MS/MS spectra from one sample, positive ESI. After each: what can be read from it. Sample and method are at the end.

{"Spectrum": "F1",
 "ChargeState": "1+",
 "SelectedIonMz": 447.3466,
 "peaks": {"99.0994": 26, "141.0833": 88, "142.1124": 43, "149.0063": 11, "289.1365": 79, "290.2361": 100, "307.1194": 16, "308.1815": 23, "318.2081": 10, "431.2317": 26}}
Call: Ion formula probably C28H47O4+. This scan alone may not settle the call. Much of the strong signal is not assigned to this ion. RT 1005 s.

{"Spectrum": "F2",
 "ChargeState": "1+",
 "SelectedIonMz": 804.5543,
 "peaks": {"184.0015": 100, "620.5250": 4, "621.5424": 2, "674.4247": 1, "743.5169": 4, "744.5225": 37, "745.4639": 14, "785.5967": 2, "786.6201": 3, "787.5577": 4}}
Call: Likely formula C46H78NO8P ([M+H]+, ion C46H79NO8P+). Class: Glycerophospholipids. This scan alone may not settle the call. Confidence 0.79. RT 1033 s.
Peaks:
620.5250: C38H70NO5+
184.0015: C3H7NO6P+

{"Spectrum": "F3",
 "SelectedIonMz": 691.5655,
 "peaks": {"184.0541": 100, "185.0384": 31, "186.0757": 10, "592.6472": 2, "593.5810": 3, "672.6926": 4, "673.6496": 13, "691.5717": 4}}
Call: Likely inorganic or metal-containing ion. This scan alone may not settle the call. Confidence 0.74. RT 1032 s.

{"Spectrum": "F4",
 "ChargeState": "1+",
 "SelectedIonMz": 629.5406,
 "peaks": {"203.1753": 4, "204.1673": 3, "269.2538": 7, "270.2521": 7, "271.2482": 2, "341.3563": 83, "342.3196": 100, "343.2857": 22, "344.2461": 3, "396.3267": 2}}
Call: Ion formula probably C41H71O4+. The selected precursor is its M+2 isotope peak. RT 1026 s.

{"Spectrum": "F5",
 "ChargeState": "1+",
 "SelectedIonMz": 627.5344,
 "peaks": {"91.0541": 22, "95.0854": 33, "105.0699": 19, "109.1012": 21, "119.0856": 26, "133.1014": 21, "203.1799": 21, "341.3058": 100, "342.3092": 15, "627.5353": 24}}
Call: Ion formula probably C41H71O4+. RT 1019 s.
Peaks:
627.5353: C41H71O4+ precursor
341.3058: C21H41O3+
203.1799: C15H23+
133.1014: C10H13+
119.0856: C9H11+
109.1012: C8H13+
105.0699: C8H9+
95.0854: C7H11+
91.0541: C7H7+

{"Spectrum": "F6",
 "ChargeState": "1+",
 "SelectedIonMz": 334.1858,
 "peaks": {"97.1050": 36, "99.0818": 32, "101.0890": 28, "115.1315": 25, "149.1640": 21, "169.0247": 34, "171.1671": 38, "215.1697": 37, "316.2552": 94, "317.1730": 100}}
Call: No formula scored well. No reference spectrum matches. RT 1007 s.

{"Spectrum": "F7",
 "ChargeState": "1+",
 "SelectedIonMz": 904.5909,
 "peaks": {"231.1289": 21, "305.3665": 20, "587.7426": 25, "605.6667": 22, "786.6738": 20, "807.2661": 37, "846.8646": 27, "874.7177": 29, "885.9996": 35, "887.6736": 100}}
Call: Ion formula probably C47H87NO13P+. Much of the strong signal is not assigned to this ion. RT 1029 s.

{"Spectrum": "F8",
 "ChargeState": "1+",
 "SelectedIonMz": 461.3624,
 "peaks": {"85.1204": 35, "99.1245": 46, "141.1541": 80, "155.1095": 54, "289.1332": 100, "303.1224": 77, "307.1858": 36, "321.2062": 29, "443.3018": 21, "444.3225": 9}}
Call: Ion formula probably C29H49O4+. This scan alone may not settle the call. Much of the strong signal is not assigned to this ion. RT 990 s.

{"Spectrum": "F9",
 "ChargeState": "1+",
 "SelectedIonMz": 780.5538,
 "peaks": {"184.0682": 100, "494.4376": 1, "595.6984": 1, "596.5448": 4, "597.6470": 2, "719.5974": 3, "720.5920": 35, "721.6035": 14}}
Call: Ion formula probably C44H79NO8P+. This scan alone may not settle the call. Much of the strong signal is not assigned to this ion. RT 1039 s.

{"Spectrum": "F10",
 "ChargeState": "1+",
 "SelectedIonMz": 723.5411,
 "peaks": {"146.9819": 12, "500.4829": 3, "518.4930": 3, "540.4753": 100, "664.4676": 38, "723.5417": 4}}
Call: Tentatively the lipid SM 34:2;O2 (C39H77N2O6P, [M+Na]+). Confidence 0.55. RT 992 s.
Peaks:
723.5417: C39H77N2NaO6P+ precursor
664.4676: C36H68NNaO6P+ loss of C3H9N
146.9819: C2H5NaO4P+

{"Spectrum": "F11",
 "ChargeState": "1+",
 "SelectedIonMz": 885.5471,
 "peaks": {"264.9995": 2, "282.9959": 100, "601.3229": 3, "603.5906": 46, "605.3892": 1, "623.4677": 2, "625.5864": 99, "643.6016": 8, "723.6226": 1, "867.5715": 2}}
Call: Ion formula probably C45H83NaO13P+. This scan alone may not settle the call. RT 1042 s.

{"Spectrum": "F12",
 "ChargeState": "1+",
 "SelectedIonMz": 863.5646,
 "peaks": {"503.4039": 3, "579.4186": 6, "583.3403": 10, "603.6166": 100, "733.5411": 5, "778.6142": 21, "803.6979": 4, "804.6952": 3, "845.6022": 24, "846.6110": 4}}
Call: Ion formula probably C45H84O13P+. This scan alone may not settle the call. Much of the strong signal is not assigned to this ion. RT 1041 s.

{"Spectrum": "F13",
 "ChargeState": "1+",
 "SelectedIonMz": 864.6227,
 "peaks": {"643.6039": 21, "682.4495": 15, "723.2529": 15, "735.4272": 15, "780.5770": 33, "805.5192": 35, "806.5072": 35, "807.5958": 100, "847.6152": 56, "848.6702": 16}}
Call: Ion formula probably C46H90NO11S+. This scan alone may not settle the call. RT 1049 s.

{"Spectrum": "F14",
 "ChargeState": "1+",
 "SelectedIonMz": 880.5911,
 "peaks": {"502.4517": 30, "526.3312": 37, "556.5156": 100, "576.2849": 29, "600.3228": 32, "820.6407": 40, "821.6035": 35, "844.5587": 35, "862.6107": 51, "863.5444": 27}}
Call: Ion formula probably C45H87NO13P+. This scan alone may not settle the call. RT 1041 s.

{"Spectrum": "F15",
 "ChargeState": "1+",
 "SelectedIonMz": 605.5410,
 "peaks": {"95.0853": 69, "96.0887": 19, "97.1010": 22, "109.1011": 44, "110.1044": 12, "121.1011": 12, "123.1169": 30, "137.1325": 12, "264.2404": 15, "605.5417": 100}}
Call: Ion formula probably C39H71O4+. The selected precursor is its M+2 isotope peak. Confidence 0.55. RT 1045 s.

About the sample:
Species: Homo sapiens
MS platform: LTQ Velos ETD
Study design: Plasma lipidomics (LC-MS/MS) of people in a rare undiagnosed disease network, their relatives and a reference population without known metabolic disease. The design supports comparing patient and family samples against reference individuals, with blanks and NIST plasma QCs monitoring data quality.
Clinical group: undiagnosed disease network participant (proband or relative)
Method: LC-MS/MS lipidomics positive mode
Material: blood plasma
Study: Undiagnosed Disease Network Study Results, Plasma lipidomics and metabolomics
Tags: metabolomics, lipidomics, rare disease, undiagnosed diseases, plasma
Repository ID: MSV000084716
